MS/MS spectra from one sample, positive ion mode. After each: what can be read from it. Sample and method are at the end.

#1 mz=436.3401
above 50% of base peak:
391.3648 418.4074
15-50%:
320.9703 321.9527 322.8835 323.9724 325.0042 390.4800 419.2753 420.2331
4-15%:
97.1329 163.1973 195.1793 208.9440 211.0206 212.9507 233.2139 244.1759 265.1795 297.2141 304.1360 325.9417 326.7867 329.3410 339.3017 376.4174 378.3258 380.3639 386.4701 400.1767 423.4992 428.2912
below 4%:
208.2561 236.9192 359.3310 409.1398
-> Ion formula probably C26H46NO4+. Some main peaks are unassigned, so the spectrum may be mixed. tR 4572 s.

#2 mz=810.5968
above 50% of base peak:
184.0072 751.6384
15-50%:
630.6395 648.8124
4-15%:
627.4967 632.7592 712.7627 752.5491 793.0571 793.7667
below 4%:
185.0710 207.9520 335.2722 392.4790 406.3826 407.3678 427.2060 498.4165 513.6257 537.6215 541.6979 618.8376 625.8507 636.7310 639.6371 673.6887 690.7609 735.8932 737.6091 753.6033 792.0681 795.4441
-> Ion formula probably C46H85NO8P+. tR 4573 s.

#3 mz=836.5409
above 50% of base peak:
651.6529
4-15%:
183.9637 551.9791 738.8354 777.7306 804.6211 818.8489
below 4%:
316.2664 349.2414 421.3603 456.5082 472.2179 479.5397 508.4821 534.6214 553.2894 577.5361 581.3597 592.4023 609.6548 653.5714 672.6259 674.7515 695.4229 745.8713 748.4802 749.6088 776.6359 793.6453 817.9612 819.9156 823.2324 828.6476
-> Ion formula probably C46H79NO10P+. This scan alone may not settle the call. tR 4574 s.

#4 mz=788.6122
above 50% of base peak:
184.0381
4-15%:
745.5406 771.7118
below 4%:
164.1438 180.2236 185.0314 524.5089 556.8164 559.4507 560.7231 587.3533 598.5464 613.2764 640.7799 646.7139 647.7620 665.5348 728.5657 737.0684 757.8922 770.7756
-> A weak lead: PC 36:1, C44H86NO8P, [M+H]+. This scan alone may not settle the call. tR 4578 s.
Peak assignments: m/z 184.0381 C11H6NO2+

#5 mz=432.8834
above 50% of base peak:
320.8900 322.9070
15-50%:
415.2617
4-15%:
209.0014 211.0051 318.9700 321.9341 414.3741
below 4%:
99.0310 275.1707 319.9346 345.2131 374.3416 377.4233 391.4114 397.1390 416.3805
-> Likely inorganic or metal-containing ion. This scan alone may not settle the call. tR 4579 s.

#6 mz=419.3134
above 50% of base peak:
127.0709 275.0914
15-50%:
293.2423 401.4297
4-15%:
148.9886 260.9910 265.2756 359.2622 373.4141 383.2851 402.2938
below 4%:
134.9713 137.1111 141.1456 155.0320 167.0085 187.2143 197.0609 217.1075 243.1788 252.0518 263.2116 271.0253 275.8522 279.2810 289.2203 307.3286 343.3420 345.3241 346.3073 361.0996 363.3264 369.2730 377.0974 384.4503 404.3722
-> Ion formula probably C26H43O4+. This scan alone may not settle the call. Some main peaks are unassigned, so the spectrum may be mixed. tR 4582 s.

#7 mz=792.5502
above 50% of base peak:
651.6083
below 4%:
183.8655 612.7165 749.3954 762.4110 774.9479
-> Ion formula probably C45H79NO8P+. Some main peaks are unassigned, so the spectrum may be mixed. tR 4587 s.

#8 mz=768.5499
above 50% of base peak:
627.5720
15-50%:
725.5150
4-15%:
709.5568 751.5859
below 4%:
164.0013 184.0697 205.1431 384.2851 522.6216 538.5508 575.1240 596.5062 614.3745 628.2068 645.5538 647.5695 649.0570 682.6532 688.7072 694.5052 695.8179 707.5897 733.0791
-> Ion formula probably C43H79NO8P+. Likely class: Glycerophospholipids. tR 4592 s.
Peak assignments: m/z 627.5720 C42H75O3+ (loss of CH4NO5P)

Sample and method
Organism or sample type: Mus musculus
Acquired on: LTQ Orbitrap Velos
Time: 6 days
Strain: C57BL/6J
Extract: MPLEx chloroform/methanol, lipid phase
Material: brain cortex
Treatment: mock (PBS)
Method: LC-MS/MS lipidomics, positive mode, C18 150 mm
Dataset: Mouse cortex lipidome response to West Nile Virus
